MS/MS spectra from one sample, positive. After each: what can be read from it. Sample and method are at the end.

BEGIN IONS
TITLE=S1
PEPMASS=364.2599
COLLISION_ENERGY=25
266.2834 80 C18H36N+
364.2599 100 C18H39NO4P+ (precursor)
END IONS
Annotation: Composition C18H39NO4P+; not identified further. May be an in-source fragment. It comes off at 9.5 min.

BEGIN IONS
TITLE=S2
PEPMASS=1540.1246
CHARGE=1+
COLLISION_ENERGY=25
86.0967 4
184.0726 100 C5H15NO4P+
758.5674 8
782.5673 8
END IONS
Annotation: Ion formula probably C86H161N2O16P2+. It comes off at 9.4 min.

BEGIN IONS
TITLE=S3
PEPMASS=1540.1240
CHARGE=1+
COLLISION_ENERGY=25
86.0968 4
184.0728 100 C5H15NO4P+
185.0764 4
732.5523 9
808.5822 8
1540.1262 3 C86H161N2O16P2+ (precursor)
END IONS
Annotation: Ion formula probably C86H161N2O16P2+. It comes off at 9.3 min.

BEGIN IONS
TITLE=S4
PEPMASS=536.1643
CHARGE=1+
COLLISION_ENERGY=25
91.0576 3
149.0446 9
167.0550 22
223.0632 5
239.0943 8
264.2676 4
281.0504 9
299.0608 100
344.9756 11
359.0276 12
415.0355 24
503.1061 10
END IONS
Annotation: Reads as siloxane background ion. It comes off at 9.5 min.

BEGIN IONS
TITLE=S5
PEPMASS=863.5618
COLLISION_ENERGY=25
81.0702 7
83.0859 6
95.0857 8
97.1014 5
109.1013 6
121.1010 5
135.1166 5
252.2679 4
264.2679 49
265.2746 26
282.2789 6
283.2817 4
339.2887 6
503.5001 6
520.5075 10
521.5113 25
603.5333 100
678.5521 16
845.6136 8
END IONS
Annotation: C45H84O13P+; most likely C45H83O13P as [M+H]+. No structure assigned. The spectrum may be mixed. It comes off at 9.3 min.

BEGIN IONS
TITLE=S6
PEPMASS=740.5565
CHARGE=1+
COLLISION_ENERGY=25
86.0968 3
184.0728 100 C5H15NO4P+
599.5017 8 C39H67O4+
740.5568 5 C42H79NO7P+ (precursor)
END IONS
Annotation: Likely the lipid PC O-34:4 (C42H78NO7P, [M+H]+). It comes off at 9.3 min.

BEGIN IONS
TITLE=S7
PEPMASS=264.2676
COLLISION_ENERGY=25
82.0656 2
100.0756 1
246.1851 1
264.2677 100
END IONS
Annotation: Composition C18H34N+; not identified further. It comes off at 9.4 min.

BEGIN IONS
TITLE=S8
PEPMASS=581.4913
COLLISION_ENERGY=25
79.0546 25 C6H7+
81.0703 42 C6H9+
83.0495 6 C5H7O+
83.0859 23 C6H11+
85.1015 6 C6H13+
91.0545 18 C7H7+
93.0702 32 C7H9+
95.0858 47 C7H11+
97.0650 29 C6H9O+
97.1014 19 C7H13+
105.0700 12 C8H9+
107.0857 24 C8H11+
109.1013 25 C8H13+
111.1169 8 C8H15+
117.0699 13 C9H9+
119.0856 14 C9H11+
121.1011 34 C9H13+
123.1168 10 C9H15+
131.0854 16 C10H11+
133.1010 10 C10H13+
135.1166 24 C10H15+
145.1009 11 C11H13+
147.1165 6 C11H15+
149.1322 9 C11H17+
159.1165 9 C12H15+
201.1633 7 C15H21+
279.2676 100 C19H35O+
581.4897 23 C39H65O3+ (precursor)
END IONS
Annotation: Ion formula probably C39H65O3+. It comes off at 9.5 min.

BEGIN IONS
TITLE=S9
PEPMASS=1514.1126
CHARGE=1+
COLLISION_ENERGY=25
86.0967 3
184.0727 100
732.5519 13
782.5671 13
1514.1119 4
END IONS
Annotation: Tentatively the lipid PC 33:1 (C41H80NO8P, [2M+Na]+). Another ion of the same compound would help confirm this. It comes off at 9.4 min.

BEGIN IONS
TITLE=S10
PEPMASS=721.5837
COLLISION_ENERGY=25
184.0728 100 C5H15NO4P+
721.5819 3 C39H82N2O7P+ (precursor)
END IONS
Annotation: C39H82N2O7P+; most likely C39H81N2O7P as [M+H]+. No structure assigned. It comes off at 9.3 min.

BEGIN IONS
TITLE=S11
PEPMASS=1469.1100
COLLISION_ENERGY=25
86.0968 4
184.0728 100 C5H15NO4P+
185.0764 27
186.0774 18
187.0807 3
733.5558 6
734.5586 10
735.5616 10
736.5643 6
1469.1128 6 C80H160NO17P2+ (precursor)
END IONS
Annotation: Ion formula probably C80H160NO17P2+. It comes off at 9.3 min.

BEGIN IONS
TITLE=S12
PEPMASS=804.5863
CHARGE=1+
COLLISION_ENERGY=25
86.0967 4 C5H12N+
184.0728 100 C5H15NO4P+
621.4842 4
804.5808 5
END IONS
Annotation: Composition C47H83NO7P+; not identified further. Class: Glycerophospholipids. A better scan would help confirm this. It comes off at 9.3 min.

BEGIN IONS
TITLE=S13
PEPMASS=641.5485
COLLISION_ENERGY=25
79.0546 7 C6H7+
81.0702 17 C6H9+
83.0859 11 C6H11+
91.0545 4 C7H7+
93.0701 17 C7H9+
95.0858 20 C7H11+
97.1013 9 C7H13+
99.0806 2 C6H11O+
105.0699 4 C8H9+
107.0856 11 C8H11+
109.1012 11 C8H13+
111.1169 4 C8H15+
119.0853 2 C9H11+
121.1011 15 C9H13+
123.1167 5 C9H15+
131.0853 2 C10H11+
133.1008 2 C10H13+
135.1165 13 C10H15+
145.1008 2 C11H13+
149.1320 6 C11H17+
151.1478 2 C11H19+
163.1484 3 C12H19+
191.1789 7 C14H23+
247.2415 2 C18H31+
265.2516 7
285.2562 3
339.2889 2 C21H39O3+
641.5487 100 C42H73O4+ (precursor)
END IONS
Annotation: Ion formula probably C42H73O4+. It comes off at 9.5 min.

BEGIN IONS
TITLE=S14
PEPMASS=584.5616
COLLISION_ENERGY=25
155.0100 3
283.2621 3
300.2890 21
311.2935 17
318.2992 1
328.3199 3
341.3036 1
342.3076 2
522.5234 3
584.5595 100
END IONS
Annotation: Ion formula probably C36H74NO4+. It comes off at 9.3 min.

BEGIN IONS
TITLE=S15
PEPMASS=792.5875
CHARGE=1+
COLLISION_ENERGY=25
86.0967 3
184.0728 100 C5H15NO4P+
792.5878 5 C46H83NO7P+ (precursor)
END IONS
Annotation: Likely the lipid PC O-38:6 (C46H82NO7P, [M+H]+). It comes off at 9.4 min.

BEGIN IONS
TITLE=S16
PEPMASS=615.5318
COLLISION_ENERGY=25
79.0546 5 C6H7+
81.0702 30 C6H9+
83.0859 16 C6H11+
93.0701 10 C7H9+
95.0857 37 C7H11+
97.0650 7 C6H9O+
97.1014 16 C7H13+
107.0856 8 C8H11+
109.1012 22 C8H13+
111.1169 7 C8H15+
119.0856 5 C9H11+
121.1011 16 C9H13+
123.1168 11 C9H15+
133.1009 5 C10H13+
135.1166 12 C10H15+
137.1321 5 C10H17+
147.1164 4 C11H15+
149.1321 6 C11H17+
161.1321 7 C12H17+
163.1477 5 C12H19+
175.1480 4 C13H19+
177.1633 4 C13H21+
247.2412 3 C18H31+
259.2413 6 C19H31+
265.2518 10 C18H33O+
339.2886 75 C21H39O3+
393.2993 6 C24H41O4+
615.5327 100 C40H71O4+ (precursor)
END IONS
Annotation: C40H71O4+; most likely C40H72O5 as [M+H-H2O]+. No structure assigned. It comes off at 9.3 min.

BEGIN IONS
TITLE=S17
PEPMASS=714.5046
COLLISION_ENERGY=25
86.0967 4
184.0728 100 C5H15NO4P+
573.4863 9 C37H65O4+
END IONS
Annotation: Ion formula probably C39H73NO8P+. The spectrum may be mixed. It comes off at 9.5 min.

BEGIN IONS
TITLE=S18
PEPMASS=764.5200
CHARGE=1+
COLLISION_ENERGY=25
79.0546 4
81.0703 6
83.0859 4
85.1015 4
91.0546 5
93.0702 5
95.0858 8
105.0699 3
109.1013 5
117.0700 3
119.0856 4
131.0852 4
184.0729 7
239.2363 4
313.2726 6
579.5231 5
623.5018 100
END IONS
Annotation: Composition C43H75NO8P+; not identified further. It comes off at 9.5 min.

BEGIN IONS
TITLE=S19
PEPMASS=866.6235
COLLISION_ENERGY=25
86.0968 4
184.0728 100 C5H15NO4P+
866.6284 7 C49H89NO9P+ (precursor)
END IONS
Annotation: Ion formula probably C49H89NO9P+. It comes off at 9.5 min.

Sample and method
Sample origin: Homo sapiens
Instrument: ABI Sciex 6600 TripleTOF
Material: Cultured cells
Strain: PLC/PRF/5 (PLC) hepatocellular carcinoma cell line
Genotype: circLARP2 knockout
Sample: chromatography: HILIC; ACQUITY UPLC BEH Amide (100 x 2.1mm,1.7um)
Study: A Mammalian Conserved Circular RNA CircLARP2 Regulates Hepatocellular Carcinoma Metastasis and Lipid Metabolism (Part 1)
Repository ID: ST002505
